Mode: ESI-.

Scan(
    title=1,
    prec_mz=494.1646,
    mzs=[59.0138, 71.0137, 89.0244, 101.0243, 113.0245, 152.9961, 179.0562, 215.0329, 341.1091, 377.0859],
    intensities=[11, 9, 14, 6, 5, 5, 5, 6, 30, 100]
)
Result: Low-mass fragments fit 101.0243 C4H5O3-, 89.0244 C3H5O3-, 71.0137 C3H3O2-, 59.0138 C2H3O2-. Formula: undetermined. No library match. CE 27.5.

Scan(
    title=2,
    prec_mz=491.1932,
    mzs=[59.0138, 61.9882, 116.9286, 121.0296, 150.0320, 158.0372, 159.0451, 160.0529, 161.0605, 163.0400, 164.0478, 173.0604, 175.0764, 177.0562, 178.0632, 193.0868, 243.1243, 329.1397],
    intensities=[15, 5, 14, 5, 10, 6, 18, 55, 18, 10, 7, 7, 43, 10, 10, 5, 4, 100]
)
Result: Best ion formula, uncertain: C25H31O10-. CE 27.5.
Peak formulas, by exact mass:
  m/z 329.1397 C19H21O5-
  m/z 243.1243 C12H19O5-
  m/z 193.0868 C11H13O3-
  m/z 177.0562 C10H9O3-
  m/z 175.0764 C11H11O2-
  m/z 173.0604 C11H9O2-
  m/z 163.0400 C9H7O3-
  m/z 161.0605 C10H9O2-
  m/z 160.0529 C10H8O2-•
  m/z 159.0451 C10H7O2-
  m/z 150.0320 C8H6O3-•
  m/z 121.0296 C7H5O2-
  m/z 59.0138 C2H3O2-

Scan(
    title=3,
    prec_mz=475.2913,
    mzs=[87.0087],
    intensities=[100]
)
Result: Best ion formula, uncertain: C24H43O9-. CE 27.5.
Peak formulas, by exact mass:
  m/z 87.0087 C3H3O3-

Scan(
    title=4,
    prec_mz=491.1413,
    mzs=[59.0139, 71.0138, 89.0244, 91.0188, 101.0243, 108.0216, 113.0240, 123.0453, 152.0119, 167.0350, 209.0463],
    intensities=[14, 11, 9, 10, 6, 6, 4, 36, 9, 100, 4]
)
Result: Tentatively COc1cc(C(=O)OCC2OC(OC3OC(CO)C(O)C(O)C3O)C(O)C(O)C2O)ccc1O or a related isomer (C20H28O14, [M-H]-). Class: Tannins. CE 27.5.
Peak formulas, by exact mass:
  m/z 167.0350 C8H7O4-
  m/z 123.0453 C7H7O2-
  m/z 113.0240 C5H5O3-
  m/z 101.0243 C4H5O3-
  m/z 89.0244 C3H5O3-
  m/z 71.0138 C3H3O2-
  m/z 59.0139 C2H3O2-
Candidates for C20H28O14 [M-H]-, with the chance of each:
  6-O-Vanilloylsucrose, COc1cc(C(=O)OCC2OC(OC3(CO)OC(CO)C(O)C3O)C(O)C(O)C2O)ccc1O, p=0.12
  COc1cc(C(=O)OCC2OC(OC3OC(CO)C(O)C(O)C3O)C(O)C(O)C2O)ccc1O, p=0.09
  COc1cc(C(=O)OC2OC(COC3OC(CO)C(O)C(O)C3O)C(O)C(O)C2O)ccc1O (in silico), p=0.03
  none of these, p=0.76

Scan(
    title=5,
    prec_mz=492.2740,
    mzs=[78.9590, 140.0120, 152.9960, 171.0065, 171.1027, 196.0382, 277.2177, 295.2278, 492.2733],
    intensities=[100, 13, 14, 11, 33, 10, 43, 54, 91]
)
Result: Tentative formulas, best first: C23H43NO8P- 0.53. The first would be C23H44NO8P as [M-H]-. If C23H43NO8P-: main product ions: 295.2278 C18H31O3-, 277.2177 C18H29O2-, 196.0382 C5H11NO5P-, 171.1027 C9H15O3-, 171.0065 C3H8O6P-, 152.9960 C3H6O5P-, 140.0120 C2H7NO4P-, 78.9590 O3P-. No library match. CE 27.5.

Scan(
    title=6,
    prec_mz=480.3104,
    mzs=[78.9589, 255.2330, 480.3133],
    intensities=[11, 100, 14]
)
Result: C23H47NO7P-; most likely C23H48NO7P as [M-H]-. No structure assigned. Class: Glycerophospholipids. CE 27.5.
Peak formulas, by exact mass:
  m/z 480.3133 C23H47NO7P- precursor
  m/z 255.2330 C16H31O2-
  m/z 78.9589 O3P-
Candidates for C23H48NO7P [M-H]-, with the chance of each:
  CCCCCCCCCCCCCCCC(=O)OCC(O)COP(=O)(O)OCCN(C)C, p=0.30
  none of these, p=0.70

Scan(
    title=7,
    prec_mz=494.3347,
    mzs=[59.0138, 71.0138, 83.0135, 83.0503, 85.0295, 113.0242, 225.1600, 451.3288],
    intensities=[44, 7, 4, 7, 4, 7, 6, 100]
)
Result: Neutral losses: HNCO to 451.3288. Low-mass fragments fit 113.0242 C5H5O3-, 83.0503 C5H7O-, 71.0138 C3H3O2-, 59.0138 C2H3O2-. Formula: undetermined. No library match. CE 27.5.

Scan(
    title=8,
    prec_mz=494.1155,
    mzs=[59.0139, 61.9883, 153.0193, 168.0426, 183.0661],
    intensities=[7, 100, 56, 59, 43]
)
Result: Tentative formulas, best first: C18H24NO15- 0.84; C29H21NO5P- 0.12. If C18H24NO15-: fragments: 183.0661 C9H11O4-, 153.0193 C7H5O4-, 59.0139 C2H3O2-. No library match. CE 27.5.

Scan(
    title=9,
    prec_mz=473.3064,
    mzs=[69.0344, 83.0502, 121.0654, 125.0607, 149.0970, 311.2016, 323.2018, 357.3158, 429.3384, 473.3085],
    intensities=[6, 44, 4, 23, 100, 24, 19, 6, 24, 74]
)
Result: Tentative formulas, best first: C32H41O3- 0.87. The first would be C32H42O3 as [M-H]-. If C32H41O3-: fragments: 323.2018 C22H27O2-, 311.2016 C21H27O2-, 149.0970 C10H13O-, 125.0607 C7H9O2-, 121.0654 C8H9O-, 83.0502 C5H7O-, 69.0344 C4H5O-. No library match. CE 27.5.

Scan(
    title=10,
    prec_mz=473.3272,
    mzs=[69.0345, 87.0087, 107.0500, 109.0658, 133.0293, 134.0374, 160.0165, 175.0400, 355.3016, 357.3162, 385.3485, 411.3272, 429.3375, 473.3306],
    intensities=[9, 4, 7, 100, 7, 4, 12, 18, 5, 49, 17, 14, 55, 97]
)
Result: Neutral losses: CO2 to 429.3375. Tentative formulas, best first: C29H45O5- 0.90. The first would be C29H46O5 as [M-H]-. If C29H45O5-: fragments: 429.3375 C28H45O3-, 411.3272 C28H43O2-, 357.3162 C25H41O-, 175.0400 C10H7O3-, 133.0293 C8H5O2-, 109.0658 C7H9O-, 107.0500 C7H7O-, 87.0087 C3H3O3-, 69.0345 C4H5O-. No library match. CE 27.5.

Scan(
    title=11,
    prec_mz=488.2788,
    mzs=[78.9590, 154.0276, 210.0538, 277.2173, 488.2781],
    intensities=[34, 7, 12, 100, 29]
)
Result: Tentative formulas, best first: C24H43NO7P- 0.70. The first would be C24H44NO7P as [M-H]-. If C24H43NO7P-: fragment formulas: 277.2173 C18H29O2-, 210.0538 C6H13NO5P-, 154.0276 C3H9NO4P-, 78.9590 O3P-. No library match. CE 27.5.

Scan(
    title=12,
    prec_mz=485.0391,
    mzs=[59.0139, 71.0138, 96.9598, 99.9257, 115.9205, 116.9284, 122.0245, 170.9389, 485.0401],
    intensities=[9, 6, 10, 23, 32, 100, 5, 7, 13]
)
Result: Low-mass fragments fit 71.0138 C3H3O2-, 59.0139 C2H3O2-. Formula: undetermined. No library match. CE 27.5.

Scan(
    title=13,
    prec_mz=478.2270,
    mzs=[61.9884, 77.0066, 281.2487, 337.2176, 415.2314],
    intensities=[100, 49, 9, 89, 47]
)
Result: Tentative formulas, best first: C25H36NO6S- 0.84. If C25H36NO6S-: assigned ions: 337.2176 C23H29O2-, 77.0066 C2H5OS-. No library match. CE 27.5.

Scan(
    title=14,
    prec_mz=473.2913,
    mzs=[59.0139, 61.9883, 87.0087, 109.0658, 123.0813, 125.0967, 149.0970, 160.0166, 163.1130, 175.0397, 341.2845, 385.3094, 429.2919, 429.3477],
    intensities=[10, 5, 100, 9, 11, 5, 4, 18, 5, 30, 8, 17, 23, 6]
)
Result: Best ion formula, uncertain: C28H41O6-. CE 27.5.
Peak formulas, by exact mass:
  m/z 385.3094 C26H41O2- (loss of C2O4)
  m/z 341.2845 C24H37O-
  m/z 175.0397 C10H7O3-
  m/z 163.1130 C11H15O-
  m/z 149.0970 C10H13O-
  m/z 125.0967 C8H13O-
  m/z 123.0813 C8H11O-
  m/z 109.0658 C7H9O-
  m/z 87.0087 C3H3O3-
  m/z 59.0139 C2H3O2-

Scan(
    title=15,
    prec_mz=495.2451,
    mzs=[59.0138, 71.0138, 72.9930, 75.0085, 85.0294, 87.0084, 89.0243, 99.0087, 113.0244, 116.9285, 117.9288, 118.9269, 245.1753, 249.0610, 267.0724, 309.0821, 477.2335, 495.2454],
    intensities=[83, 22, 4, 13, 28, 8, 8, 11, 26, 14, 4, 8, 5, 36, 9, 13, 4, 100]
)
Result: Low-mass fragments fit 113.0244 C5H5O3-, 99.0087 C4H3O3-, 89.0243 C3H5O3-, 87.0084 C3H3O3-, 85.0294 C4H5O2-, 75.0085 C2H3O3-, 71.0138 C3H3O2-, 59.0138 C2H3O2-. Formula: undetermined. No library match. CE 27.5.

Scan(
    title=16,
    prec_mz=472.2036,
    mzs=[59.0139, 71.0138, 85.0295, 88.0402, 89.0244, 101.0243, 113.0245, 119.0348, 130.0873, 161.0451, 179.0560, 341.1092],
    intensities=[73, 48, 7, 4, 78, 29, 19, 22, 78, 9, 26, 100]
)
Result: Low-mass fragments fit 130.0873 C6H12NO2-, 119.0348 C4H7O4-, 113.0245 C5H5O3-, 101.0243 C4H5O3-, 89.0244 C3H5O3-, 85.0295 C4H5O2-, 71.0138 C3H3O2-, 59.0139 C2H3O2-. Formula: undetermined. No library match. CE 27.5.

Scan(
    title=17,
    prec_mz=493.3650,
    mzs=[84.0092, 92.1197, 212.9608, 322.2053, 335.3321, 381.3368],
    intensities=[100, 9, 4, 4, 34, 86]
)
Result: Tentative formulas, best first: C28H49N2O5- 0.77. The first would be C28H50N2O5 as [M-H]-. If C28H49N2O5-: main product ions: 381.3368 C24H45O3-, 335.3321 C23H43O-, 84.0092 C3H2NO2-. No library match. CE 27.5.

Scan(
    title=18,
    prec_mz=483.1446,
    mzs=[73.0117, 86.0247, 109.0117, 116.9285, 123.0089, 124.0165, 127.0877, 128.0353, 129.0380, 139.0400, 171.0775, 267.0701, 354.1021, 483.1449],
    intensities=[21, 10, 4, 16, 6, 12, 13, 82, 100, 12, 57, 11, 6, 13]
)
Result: Low-mass fragments fit 171.0775 C7H11N2O3-, 139.0400 C7H7O3-, 128.0353 C5H6NO3-, 127.0877 C6H11N2O-, 86.0247 C3H4NO2-. Tentative formulas, best first: C21H27N2O9S- 0.35. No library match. CE 27.5.

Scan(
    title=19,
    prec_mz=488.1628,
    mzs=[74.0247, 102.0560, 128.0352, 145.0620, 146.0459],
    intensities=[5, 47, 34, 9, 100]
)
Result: Low-mass fragments fit 146.0459 C5H8NO4-, 145.0620 C5H9N2O3-, 128.0352 C5H6NO3-, 102.0560 C4H8NO2-, 74.0247 C2H4NO2-. Tentative formulas, best first: C18H26N5O11- 0.40. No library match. CE 27.5.

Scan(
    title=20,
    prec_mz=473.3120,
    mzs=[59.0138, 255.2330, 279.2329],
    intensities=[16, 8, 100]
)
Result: Tentative formulas, best first: C25H45O8- 0.86. If C25H45O8-: peaks explained: 279.2329 C18H31O2-, 255.2330 C16H31O2-, 59.0138 C2H3O2-. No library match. CE 27.5.

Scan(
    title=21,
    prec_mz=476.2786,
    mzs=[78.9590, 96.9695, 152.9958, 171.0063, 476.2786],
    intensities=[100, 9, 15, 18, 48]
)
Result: Likely GP-NAE 18:2, CCCCCC=CCC=CCCCCCCCC(=O)NCCOP(=O)(O)OCC(O)CO or a close isomer (C23H44NO7P, [M-H]-). Class: Glycerophospholipids. CE 27.5.
Peak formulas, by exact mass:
  m/z 476.2786 C23H43NO7P- precursor
  m/z 171.0063 C3H8O6P-
  m/z 152.9958 C3H6O5P-
  m/z 96.9695 H2O4P-
  m/z 78.9590 O3P-
Candidates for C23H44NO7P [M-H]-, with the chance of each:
  GP-NAE 18:2, CCCCCC=CCC=CCCCCCCCC(=O)NCCOP(=O)(O)OCC(O)CO, p=0.78
  none of these, p=0.22

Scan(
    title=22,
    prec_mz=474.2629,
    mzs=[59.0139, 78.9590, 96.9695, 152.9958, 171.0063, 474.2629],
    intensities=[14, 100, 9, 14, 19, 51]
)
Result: Tentatively GP-NAE 18:3, CCC=CCC=CCC=CCCCCCCCC(=O)NCCOP(=O)(O)OCC(O)CO or a related isomer (C23H42NO7P, [M-H]-). Class: Glycerophospholipids. CE 27.5.
Peak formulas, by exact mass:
  m/z 474.2629 C23H41NO7P- precursor
  m/z 171.0063 C3H8O6P-
  m/z 152.9958 C3H6O5P-
  m/z 96.9695 H2O4P-
  m/z 78.9590 O3P-
  m/z 59.0139 C2H3O2-
Candidates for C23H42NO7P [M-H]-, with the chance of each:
  GP-NAE 18:3, CCC=CCC=CCC=CCCCCCCCC(=O)NCCOP(=O)(O)OCC(O)CO, p=0.57
  CCC=CCC=CCC=CCCCCCCCC(=O)C(CN)OP(=O)(O)OCC(O)CO, p=0.06
  none of these, p=0.37

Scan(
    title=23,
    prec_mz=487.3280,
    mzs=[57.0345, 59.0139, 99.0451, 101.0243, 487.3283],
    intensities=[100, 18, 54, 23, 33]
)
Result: Tentative formulas, best first: C26H47O8- 0.84. If C26H47O8-: fragment formulas: 101.0243 C4H5O3-, 99.0451 C5H7O2-, 59.0139 C2H3O2-, 57.0345 C3H5O-. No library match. CE 27.5.

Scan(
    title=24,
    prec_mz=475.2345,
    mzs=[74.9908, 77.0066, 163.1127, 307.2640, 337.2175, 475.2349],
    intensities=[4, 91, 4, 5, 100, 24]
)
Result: Tentative formulas, best first: C27H39O3S2- 0.13. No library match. CE 27.5.

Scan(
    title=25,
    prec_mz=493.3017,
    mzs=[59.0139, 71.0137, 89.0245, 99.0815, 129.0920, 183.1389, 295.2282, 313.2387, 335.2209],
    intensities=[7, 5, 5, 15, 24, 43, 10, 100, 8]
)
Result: Neutral losses: C6H12O6 to 313.2387. Low-mass fragments fit 129.0920 C7H13O2-, 99.0815 C6H11O-, 89.0245 C3H5O3-, 71.0137 C3H3O2-, 59.0139 C2H3O2-. Formula: undetermined. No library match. CE 27.5.

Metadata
Study organism: Triticum aestivum
Acquired on: Q Exactive
Study: Reference metabolome of Triticum aestivum, several tissues, redundant spectra removed
